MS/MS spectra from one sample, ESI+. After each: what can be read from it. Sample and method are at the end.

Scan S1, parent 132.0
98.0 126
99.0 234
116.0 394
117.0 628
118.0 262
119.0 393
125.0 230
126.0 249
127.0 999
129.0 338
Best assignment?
Likely inorganic or metal-containing ion. Confidence 0.80. Elutes at 858 s.

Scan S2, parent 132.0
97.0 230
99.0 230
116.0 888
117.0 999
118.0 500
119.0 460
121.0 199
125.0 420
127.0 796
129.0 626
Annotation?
Likely inorganic or metal-containing ion. Confidence 0.80. Elutes at 848 s.

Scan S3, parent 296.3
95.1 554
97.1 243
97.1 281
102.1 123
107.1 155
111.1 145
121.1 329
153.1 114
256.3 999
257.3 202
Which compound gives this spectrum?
Tentative composition C19H38NO+. A better scan would help confirm this. Confidence 0.77. Elutes at 847 s.

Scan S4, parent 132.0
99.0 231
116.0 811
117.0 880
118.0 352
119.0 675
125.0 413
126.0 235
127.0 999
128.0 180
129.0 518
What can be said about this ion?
Likely inorganic or metal-containing ion. Confidence 0.80. Elutes at 854 s.

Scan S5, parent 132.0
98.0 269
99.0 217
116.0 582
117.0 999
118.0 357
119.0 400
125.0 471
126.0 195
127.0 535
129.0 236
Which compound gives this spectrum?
Likely inorganic or metal-containing ion. Confidence 0.80. Elutes at 847 s.

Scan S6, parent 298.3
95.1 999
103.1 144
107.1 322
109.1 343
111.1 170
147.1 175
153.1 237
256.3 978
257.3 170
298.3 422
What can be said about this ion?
Tentative composition C19H40NO+. A better scan would help confirm this. Confidence 0.66. Elutes at 893 s.

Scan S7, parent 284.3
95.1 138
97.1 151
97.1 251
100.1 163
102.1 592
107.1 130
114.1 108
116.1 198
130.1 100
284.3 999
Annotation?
Likely formula C18H37NO ([M+H]+, ion C18H38NO+). Confidence 0.71. Elutes at 867 s.
Ranked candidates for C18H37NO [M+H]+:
- 0.11 N,N-dimethylhexadecanamide, CCCCCCCCCCCCCCCC(=O)N(C)C
- 0.89 none of these

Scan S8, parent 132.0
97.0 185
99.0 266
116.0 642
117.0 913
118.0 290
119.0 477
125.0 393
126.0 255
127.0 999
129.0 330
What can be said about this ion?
Likely inorganic or metal-containing ion. Confidence 0.80. Elutes at 852 s.

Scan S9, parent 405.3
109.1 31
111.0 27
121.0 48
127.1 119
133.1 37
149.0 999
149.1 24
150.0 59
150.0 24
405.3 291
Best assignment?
Likely formula C24H36O5 ([M+H]+, ion C24H37O5+). Confidence 0.81. Elutes at 844 s.
Ranked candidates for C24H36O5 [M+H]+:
- 0.20 2-O-octanoyl 1-O-octyl benzene-1,2-dicarboxylate, CCCCCCCCOC(=O)c1ccccc1C(=O)OC(=O)CCCCCCC
- 0.80 none of these

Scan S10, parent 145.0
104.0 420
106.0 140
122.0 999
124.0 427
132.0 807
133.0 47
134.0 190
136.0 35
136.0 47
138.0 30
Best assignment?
Likely inorganic or metal-containing ion. Confidence 0.80. Elutes at 879 s.

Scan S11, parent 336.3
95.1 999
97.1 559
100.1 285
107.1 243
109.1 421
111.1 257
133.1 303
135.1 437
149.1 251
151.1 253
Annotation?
Tentative composition C22H42NO+. A better scan would help confirm this. Elutes at 884 s.

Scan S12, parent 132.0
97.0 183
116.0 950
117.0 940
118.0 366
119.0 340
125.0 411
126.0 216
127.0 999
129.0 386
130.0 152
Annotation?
Likely inorganic or metal-containing ion. Confidence 0.80. Elutes at 878 s.

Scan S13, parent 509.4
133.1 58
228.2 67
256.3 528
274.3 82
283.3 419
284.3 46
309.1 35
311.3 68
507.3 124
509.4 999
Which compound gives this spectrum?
Tentative composition C30H53O6+. Elutes at 871 s.

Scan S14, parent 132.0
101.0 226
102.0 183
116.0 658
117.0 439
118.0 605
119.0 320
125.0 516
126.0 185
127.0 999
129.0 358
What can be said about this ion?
Likely inorganic or metal-containing ion. Confidence 0.80. Elutes at 877 s.

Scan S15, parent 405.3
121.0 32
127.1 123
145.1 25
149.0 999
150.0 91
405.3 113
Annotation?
Likely formula C24H36O5 ([M+H]+, ion C24H37O5+). A better scan would help confirm this. Confidence 0.76. Elutes at 842 s.
Ranked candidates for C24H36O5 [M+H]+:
- 0.16 2-O-octanoyl 1-O-octyl benzene-1,2-dicarboxylate, CCCCCCCCOC(=O)c1ccccc1C(=O)OC(=O)CCCCCCC
- 0.84 none of these

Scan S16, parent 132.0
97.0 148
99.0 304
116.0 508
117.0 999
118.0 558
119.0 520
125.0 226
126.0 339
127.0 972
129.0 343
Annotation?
Likely inorganic or metal-containing ion. Confidence 0.80. Elutes at 898 s.

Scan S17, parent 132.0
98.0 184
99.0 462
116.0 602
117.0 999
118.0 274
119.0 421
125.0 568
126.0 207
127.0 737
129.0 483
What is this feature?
Likely inorganic or metal-containing ion. Confidence 0.80. Elutes at 857 s.

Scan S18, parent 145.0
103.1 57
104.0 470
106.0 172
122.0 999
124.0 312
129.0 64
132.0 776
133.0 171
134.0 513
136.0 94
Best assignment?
Likely inorganic or metal-containing ion. Confidence 0.80. Elutes at 845 s.

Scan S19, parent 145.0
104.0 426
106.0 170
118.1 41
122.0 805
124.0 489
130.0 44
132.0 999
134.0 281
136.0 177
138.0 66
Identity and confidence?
Likely inorganic or metal-containing ion. Confidence 0.80. Elutes at 859 s.

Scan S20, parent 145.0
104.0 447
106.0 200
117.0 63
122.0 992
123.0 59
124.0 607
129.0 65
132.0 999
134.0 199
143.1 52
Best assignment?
Likely inorganic or metal-containing ion. Confidence 0.80. Elutes at 841 s.

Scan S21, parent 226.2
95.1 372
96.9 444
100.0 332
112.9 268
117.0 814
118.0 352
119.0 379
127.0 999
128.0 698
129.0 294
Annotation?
Tentative composition C13H24NO2+. A better scan would help confirm this. Elutes at 860 s.

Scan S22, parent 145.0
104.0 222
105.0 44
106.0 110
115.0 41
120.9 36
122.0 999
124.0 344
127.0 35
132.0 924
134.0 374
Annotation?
Likely inorganic or metal-containing ion. A better scan would help confirm this. Confidence 0.78. Elutes at 859 s.

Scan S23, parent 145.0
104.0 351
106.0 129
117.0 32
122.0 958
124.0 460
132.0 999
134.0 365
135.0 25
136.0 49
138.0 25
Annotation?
Likely inorganic or metal-containing ion. Confidence 0.80. Elutes at 880 s.

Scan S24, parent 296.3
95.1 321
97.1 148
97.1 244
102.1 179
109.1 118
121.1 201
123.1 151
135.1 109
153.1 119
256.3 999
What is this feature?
Tentative composition C19H38NO+. Confidence 0.79. Elutes at 848 s.

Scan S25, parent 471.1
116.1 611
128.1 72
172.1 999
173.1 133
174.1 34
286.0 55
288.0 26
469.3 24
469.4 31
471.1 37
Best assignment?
Probably not a sample metabolite as such: aluminium adduct ion, AlC17H25O12Na+. Confidence 0.61. Elutes at 889 s.

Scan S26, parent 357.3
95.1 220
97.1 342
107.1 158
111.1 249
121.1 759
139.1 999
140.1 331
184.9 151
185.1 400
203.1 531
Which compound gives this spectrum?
Tentative composition C21H41O4+. Confidence 0.63. Elutes at 896 s.

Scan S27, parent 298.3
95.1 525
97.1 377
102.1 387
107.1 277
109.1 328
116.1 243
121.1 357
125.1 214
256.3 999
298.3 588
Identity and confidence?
Tentative composition C19H40NO+. Elutes at 884 s.

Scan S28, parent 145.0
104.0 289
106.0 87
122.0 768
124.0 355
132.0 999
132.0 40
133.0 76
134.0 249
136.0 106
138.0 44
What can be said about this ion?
Likely inorganic or metal-containing ion. Confidence 0.80. Elutes at 860 s.

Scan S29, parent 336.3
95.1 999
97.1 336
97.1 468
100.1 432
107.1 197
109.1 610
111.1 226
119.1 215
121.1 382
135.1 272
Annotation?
A weak lead: FA 22:2 amide, C22H41NO, [M+H]+. A better scan would help confirm this. Confidence 0.64. Elutes at 883 s.

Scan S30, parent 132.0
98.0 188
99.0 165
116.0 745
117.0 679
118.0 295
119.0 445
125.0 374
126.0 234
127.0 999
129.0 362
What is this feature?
Likely inorganic or metal-containing ion. Confidence 0.80. Elutes at 855 s.

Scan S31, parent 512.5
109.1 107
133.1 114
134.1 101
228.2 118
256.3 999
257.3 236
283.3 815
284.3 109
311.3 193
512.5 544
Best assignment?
Ion formula C32H66NO3+; adduct and structure open. A better scan would help confirm this. Confidence 0.97. Elutes at 850 s.

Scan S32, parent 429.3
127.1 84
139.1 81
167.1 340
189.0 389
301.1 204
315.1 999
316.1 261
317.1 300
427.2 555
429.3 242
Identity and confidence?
Likely formula C24H38O5 ([M+Na]+, ion C24H38NaO5+). A better scan would help confirm this. Confidence 0.85. Elutes at 841 s.

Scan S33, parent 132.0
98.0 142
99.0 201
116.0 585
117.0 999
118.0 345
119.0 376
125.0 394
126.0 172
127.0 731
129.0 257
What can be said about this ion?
Likely inorganic or metal-containing ion. Confidence 0.80. Elutes at 856 s.

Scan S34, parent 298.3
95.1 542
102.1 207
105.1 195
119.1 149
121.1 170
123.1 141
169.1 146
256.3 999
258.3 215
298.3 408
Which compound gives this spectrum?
Tentative composition C19H40NO+. A better scan would help confirm this. Confidence 0.72. Elutes at 885 s.

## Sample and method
Instrument: compact
Study design: Wild type and laeA regulator mutant Penicillium solitum were grown on cheese curd agar and extracted with acetonitrile. The design compares the secondary metabolite profiles of the mutant with wild type, with an uninoculated agar control.
Method: LC-MS/MS, Bruker compact
Run type: blank
Project: 20200304 WT laeA P.solitum extracts
Accession: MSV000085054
